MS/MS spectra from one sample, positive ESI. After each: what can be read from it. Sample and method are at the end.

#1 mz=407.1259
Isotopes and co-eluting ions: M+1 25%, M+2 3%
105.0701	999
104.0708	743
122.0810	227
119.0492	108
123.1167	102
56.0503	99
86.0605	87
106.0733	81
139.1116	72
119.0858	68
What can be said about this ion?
Low-mass fragments fit 139.1116 C9H15O+, 122.0810 C4H12NO3+, 119.0858 C9H11+, 105.0701 C8H9+, 104.0708 C4H10NO2+, 86.0605 C4H8NO+. Tentative formulas, best first: C13H24N2NaO11+ (78% of fragment height). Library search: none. Retention time: 5.5 min. Energy setting: 30.

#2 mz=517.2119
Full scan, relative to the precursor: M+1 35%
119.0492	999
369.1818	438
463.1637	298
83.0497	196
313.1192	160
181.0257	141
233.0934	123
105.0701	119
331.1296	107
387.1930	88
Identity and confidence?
Low-mass fragments fit 105.0701 C8H9+, 83.0497 C5H7O+. No confident formula. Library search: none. Retention time: 5.5 min. Energy setting: 30.

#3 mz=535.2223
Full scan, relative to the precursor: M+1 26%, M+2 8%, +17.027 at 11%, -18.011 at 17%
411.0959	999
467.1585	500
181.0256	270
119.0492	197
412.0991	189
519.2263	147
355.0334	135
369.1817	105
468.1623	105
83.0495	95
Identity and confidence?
Low-mass fragments fit 83.0495 C5H7O+. No confident formula. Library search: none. Retention time: 5.5 min. Energy setting: 30.

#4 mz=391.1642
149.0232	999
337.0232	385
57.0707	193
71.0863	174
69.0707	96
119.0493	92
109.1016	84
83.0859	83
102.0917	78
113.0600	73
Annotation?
Low-mass fragments fit 113.0600 C6H9O2+, 109.1016 C8H13+, 102.0917 C5H12NO+, 83.0859 C6H11+. No confident formula. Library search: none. The spectrum may be mixed. Retention time: 5.5 min. Energy setting: 30.

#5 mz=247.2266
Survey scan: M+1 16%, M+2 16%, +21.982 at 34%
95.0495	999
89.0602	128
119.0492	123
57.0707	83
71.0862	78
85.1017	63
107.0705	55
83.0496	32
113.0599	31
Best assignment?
Tentative composition C14H31O3+. Retention time: 5.5 min. Energy setting: 30.

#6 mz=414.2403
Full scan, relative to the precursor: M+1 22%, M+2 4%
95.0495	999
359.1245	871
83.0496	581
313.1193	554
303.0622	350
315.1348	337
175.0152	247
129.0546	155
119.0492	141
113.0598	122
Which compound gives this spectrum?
Low-mass fragments fit 129.0546 C6H9O3+, 113.0598 C6H9O2+, 95.0495 C6H7O+, 83.0496 C5H7O+. No confident formula. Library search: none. Retention time: 5.5 min. Energy setting: 30.

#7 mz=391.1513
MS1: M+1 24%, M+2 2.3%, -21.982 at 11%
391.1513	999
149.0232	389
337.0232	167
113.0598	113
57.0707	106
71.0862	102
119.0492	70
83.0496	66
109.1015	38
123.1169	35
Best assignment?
Low-mass fragments fit 113.0598 C6H9O2+, 109.1015 C8H13+, 83.0496 C5H7O+, 71.0862 C5H11+. No confident formula. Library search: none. Retention time: 5.5 min. Energy setting: 30.

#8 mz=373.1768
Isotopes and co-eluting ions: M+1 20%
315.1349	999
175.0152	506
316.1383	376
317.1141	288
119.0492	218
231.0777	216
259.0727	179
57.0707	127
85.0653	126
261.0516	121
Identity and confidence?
Neutral losses: C4H8 to 317.1141. Low-mass fragments fit 85.0653 C5H9O+. No confident formula. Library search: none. Retention time: 5.5 min. Energy setting: 30.

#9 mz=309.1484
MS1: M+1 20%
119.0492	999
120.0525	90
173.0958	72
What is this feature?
Tentative composition C20H21O3+. Retention time: 5.5 min. Energy setting: 30.
Peak assignments: 119.0492 C8H7O+ loss of C12H14O2; 173.0958 C12H13O+ loss of C8H8O2

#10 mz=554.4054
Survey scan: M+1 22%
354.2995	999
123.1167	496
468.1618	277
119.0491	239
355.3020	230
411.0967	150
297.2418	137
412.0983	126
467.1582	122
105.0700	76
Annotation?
Low-mass fragments fit 105.0700 C8H9+. No confident formula. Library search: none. Retention time: 5.6 min. Energy setting: 30.

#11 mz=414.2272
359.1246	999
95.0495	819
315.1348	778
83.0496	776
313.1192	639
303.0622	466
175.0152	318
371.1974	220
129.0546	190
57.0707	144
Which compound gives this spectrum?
C24H32NO5+; most likely C24H28O5 as [M+NH4]+. No structure assigned. Much of the strong signal is not assigned to this ion. The spectrum may be mixed. Retention time: 5.6 min. Energy setting: 30.

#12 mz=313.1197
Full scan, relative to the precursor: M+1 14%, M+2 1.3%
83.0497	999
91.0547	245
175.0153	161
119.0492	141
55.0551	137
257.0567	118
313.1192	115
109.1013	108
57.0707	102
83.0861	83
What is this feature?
Neutral losses: C4H8 to 257.0567. Tentative formulas, best first: C15H22O5P+ (70% of fragment height). Top candidate: [M+H]+ of C15H21O5P. Under C15H22O5P+: fragment formulas: 175.0153 C6H8O4P+, 119.0492 C8H7O+, 109.1013 C8H13+, 91.0547 C7H7+, 83.0861 C6H11+, 83.0497 C5H7O+, 57.0707 C4H9+, 55.0551 C4H7+. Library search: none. Retention time: 5.6 min. Energy setting: 30.

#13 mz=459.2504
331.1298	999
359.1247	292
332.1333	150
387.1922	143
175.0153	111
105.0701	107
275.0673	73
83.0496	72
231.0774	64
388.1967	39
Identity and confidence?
Low-mass fragments fit 105.0701 C8H9+, 83.0496 C5H7O+. No confident formula. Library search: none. Retention time: 5.6 min. Energy setting: 30.

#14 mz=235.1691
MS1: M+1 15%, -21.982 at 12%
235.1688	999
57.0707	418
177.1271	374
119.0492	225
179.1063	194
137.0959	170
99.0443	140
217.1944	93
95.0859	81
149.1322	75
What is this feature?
C15H23O2+; most likely C15H22O2 as [M+H]+. No structure assigned. Retention time: 5.6 min. Energy setting: 30.
Candidates for C15H22O2 [M+H]+, with the chance of each: 3,5-Ditert-butyl-4-hydroxybenzaldehyde, CC(C)(C)c1cc(C=O)cc(C(C)(C)C)c1O: 0.17; none of these: 0.83
Peak assignments: 57.0707 C4H9+ loss of C11H14O2; 95.0859 C7H11+ loss of C8H12O2; 99.0443 C5H7O2+ loss of C10H16; 119.0492 C8H7O+ loss of C7H16O; 137.0959 C9H13O+ loss of C6H10O; 149.1322 C11H17+ loss of C4H6O2; 177.1271 C12H17O+ loss of C3H6O; 179.1063 C11H15O2+ loss of C4H8; 235.1688 C15H23O2+ precursor

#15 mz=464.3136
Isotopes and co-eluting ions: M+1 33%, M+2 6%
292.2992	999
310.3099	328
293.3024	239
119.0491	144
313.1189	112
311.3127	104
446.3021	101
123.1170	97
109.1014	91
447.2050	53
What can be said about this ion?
C23H47NO6P+; most likely C23H46NO6P as [M+H]+. No structure assigned. Retention time: 5.6 min. Energy setting: 30.

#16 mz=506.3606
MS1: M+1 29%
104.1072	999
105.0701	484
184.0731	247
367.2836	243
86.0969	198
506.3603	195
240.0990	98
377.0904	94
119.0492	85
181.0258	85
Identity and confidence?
C26H53NO6P+; most likely C26H52NO6P as [M+H]+. No structure assigned. Retention time: 5.7 min. Energy setting: 30.
Peak assignments: 86.0969 C5H12N+; 104.1072 C5H14NO+; 105.0701 C8H9+; 119.0492 C8H7O+; 181.0258 C5H10O5P+; 184.0731 C5H15NO4P+; 506.3603 C26H53NO6P+ precursor

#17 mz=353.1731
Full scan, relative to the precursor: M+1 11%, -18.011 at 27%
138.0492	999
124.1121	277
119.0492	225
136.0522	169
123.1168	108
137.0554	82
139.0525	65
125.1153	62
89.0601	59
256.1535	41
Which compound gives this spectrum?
Low-mass fragments fit 124.1121 C8H14N+, 89.0601 C4H9O2+. No confident formula. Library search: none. Retention time: 5.7 min. Energy setting: 30.

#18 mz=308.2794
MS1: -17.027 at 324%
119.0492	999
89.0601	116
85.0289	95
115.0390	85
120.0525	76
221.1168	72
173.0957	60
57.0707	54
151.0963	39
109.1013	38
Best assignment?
Ion formula C16H38NO4+; adduct and structure open. Another ion of the same compound would help confirm this. Retention time: 5.7 min. Energy setting: 30.

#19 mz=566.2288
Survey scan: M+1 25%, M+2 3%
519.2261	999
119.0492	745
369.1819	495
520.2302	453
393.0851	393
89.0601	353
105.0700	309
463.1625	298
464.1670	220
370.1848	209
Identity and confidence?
Low-mass fragments fit 105.0700 C8H9+, 89.0601 C4H9O2+. Commonly read as 89.0601 (polyethylene glycol unit), though other structures fit. No confident formula. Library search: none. Retention time: 5.7 min. Energy setting: 30.

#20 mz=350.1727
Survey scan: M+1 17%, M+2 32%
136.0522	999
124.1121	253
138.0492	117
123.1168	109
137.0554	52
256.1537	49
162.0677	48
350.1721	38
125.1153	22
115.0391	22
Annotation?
Low-mass fragments fit 124.1121 C8H14N+. Tentative formulas, best first: C16H29ClNO5+ (70% of fragment height). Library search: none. Retention time: 5.7 min. Energy setting: 30.

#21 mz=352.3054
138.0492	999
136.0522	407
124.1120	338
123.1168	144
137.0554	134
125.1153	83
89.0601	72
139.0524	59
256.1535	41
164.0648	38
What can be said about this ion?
Ion formula C18H42NO5+; adduct and structure open. A better scan would help confirm this. Much of the strong signal is not assigned to this ion. The spectrum may be mixed. Retention time: 5.8 min. Energy setting: 30.

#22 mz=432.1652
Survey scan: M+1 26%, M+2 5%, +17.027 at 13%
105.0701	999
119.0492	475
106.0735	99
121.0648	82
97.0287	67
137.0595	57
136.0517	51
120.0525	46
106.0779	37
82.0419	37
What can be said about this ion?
Tentative formulas, best first: C22H26NO8+ (87% of fragment height). Under C22H26NO8+: peaks explained: 137.0595 C8H9O2+, 121.0648 C8H9O+, 119.0492 C8H7O+, 105.0701 C8H9+, 97.0287 C5H5O2+. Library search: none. Retention time: 5.8 min. Energy setting: 30.

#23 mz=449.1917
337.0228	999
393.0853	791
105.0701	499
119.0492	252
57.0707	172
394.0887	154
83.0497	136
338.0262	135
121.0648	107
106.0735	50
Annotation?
Low-mass fragments fit 121.0648 C8H9O+, 105.0701 C8H9+, 83.0497 C5H7O+. No confident formula. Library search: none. The spectrum may be mixed. Retention time: 5.8 min. Energy setting: 30.

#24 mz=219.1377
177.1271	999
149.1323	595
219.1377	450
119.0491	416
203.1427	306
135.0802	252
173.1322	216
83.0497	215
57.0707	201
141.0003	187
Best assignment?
C14H19O2+; most likely C14H18O2 as [M+H]+. No structure assigned. The spectrum may be mixed. Retention time: 5.8 min. Energy setting: 30.
Peak assignments: 57.0707 C4H9+ loss of C10H10O2; 83.0497 C5H7O+ loss of C9H12O; 119.0491 C8H7O+ loss of C6H12O; 135.0802 C9H11O+ loss of C5H8O; 149.1323 C11H17+ loss of C3H2O2; 173.1322 C13H17+ loss of CH2O2; 177.1271 C12H17O+ loss of C2H2O; 219.1377 C14H19O2+ precursor

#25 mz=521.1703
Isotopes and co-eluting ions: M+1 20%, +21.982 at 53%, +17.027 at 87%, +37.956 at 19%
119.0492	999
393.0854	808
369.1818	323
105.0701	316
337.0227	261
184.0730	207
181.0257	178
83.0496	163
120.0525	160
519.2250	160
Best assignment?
Low-mass fragments fit 105.0701 C8H9+, 83.0496 C5H7O+. No confident formula. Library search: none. Retention time: 5.8 min. Energy setting: 30.

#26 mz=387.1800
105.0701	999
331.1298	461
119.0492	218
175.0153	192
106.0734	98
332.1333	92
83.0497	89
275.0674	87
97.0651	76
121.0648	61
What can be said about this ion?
[M+H]+ of C22H26O6; a weak lead is Cc1ccc(C2OC3COC(c4ccc(C)cc4)OC3C(C(O)CO)O2)cc1 or something close to it. The spectrum may be mixed. Retention time: 5.9 min. Energy setting: 30.
Candidates for C22H26O6 [M+H]+, with the chance of each: Cc1ccc(C2OC3COC(c4ccc(C)cc4)OC3C(C(O)CO)O2)cc1: 0.26; Cc1cccc(C2OC3COC(c4cccc(C)c4)OC3C(C(O)CO)O2)c1: 0.05; Cc1ccccc1C1OC2COC(c3ccccc3C)OC2C(C(O)CO)O1: 0.05; Cc1ccc(C2OCC(C(O)C(O)C3COC(c4ccc(C)cc4)O3)O2)cc1: 0.05; Cc1ccc(C2OCC(C3OC(c4ccc(C)cc4)OC3C(O)CO)O2)cc1: 0.04; none of these: 0.55
Peak assignments: 83.0497 C5H7O+; 97.0651 C6H9O+; 105.0701 C8H9+; 119.0492 C8H7O+; 121.0648 C8H9O+

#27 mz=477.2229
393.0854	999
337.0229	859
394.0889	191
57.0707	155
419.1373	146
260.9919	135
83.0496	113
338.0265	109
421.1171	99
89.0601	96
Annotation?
Low-mass fragments fit 89.0601 C4H9O2+, 83.0496 C5H7O+. No confident formula. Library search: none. The spectrum may be mixed. Retention time: 5.9 min. Energy setting: 30.

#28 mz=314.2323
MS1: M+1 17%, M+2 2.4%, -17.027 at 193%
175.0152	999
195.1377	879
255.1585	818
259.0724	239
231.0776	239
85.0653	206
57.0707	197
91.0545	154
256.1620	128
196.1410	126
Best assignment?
Tentative composition C17H32NO4+. Retention time: 5.9 min. Energy setting: 30.

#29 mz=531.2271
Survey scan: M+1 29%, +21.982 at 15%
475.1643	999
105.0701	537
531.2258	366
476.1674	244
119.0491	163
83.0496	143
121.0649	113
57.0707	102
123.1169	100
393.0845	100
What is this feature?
Neutral losses: C4H8 to 475.1643. Low-mass fragments fit 121.0649 C8H9O+, 105.0701 C8H9+, 83.0496 C5H7O+. No confident formula. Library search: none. Retention time: 5.9 min. Energy setting: 30.

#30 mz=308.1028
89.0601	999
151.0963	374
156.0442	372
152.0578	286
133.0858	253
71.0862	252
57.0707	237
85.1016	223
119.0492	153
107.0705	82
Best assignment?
Low-mass fragments fit 107.0705 C4H11O3+, 89.0601 C4H9O2+, 85.1016 C6H13+, 71.0862 C5H11+. Commonly read as 89.0601 (polyethylene glycol unit), though other structures fit. No confident formula. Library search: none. The spectrum may be mixed. Retention time: 5.9 min. Energy setting: 30.

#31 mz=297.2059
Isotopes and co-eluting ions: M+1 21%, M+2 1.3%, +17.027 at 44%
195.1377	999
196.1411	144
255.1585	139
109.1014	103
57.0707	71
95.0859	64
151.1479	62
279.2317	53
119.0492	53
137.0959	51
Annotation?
Tentative composition C17H29O4+. Retention time: 5.9 min. Energy setting: 30.
Peak assignments: 57.0707 C4H9+; 95.0859 C7H11+; 109.1014 C8H13+ loss of C9H16O4; 119.0492 C8H7O+ loss of C9H22O3; 137.0959 C9H13O+ loss of C8H16O3; 151.1479 C11H19+ loss of C6H10O4; 195.1377 C12H19O2+ loss of C5H10O2

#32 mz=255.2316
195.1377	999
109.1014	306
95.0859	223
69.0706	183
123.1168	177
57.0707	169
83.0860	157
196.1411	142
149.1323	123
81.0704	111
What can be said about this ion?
Tentative composition C16H31O2+. The call may need more than this one scan. The spectrum may be mixed. Retention time: 5.9 min. Energy setting: 30.
Peak assignments: 57.0707 C4H9+ loss of C12H22O2; 69.0706 C5H9+ loss of C11H22O2; 81.0704 C6H9+ loss of C10H22O2; 83.0860 C6H11+ loss of C10H20O2; 95.0859 C7H11+ loss of C9H20O2; 109.1014 C8H13+ loss of C8H18O2

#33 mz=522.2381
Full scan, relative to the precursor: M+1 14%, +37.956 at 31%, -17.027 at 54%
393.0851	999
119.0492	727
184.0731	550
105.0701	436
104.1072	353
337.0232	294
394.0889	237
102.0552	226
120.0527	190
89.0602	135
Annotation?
Low-mass fragments fit 105.0701 C8H9+, 104.1072 C5H14NO+, 102.0552 C4H8NO2+, 89.0602 C4H9O2+. Commonly read as 104.1072 (choline), though other structures fit. No confident formula. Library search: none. Retention time: 6.0 min. Energy setting: 30.

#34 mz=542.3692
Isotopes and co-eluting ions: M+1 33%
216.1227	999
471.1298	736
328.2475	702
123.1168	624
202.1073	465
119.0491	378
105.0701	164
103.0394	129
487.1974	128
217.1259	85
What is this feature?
Low-mass fragments fit 105.0701 C8H9+, 103.0394 C4H7O3+. No confident formula. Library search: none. Retention time: 6.0 min. Energy setting: 30.

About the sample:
Species: Cricetulus griseus
Instrument: Thermo Q Exactive Orbitrap
Extract: acidified chloroform/methanol (1:2)
Material: Golgi membrane from CHO cells
Sample metadata: chromatography: Reversed phase; ACQUITY BEH C8 column (2.1 × 100 mm, 1.7 µm); Golgi membrane sample
Study: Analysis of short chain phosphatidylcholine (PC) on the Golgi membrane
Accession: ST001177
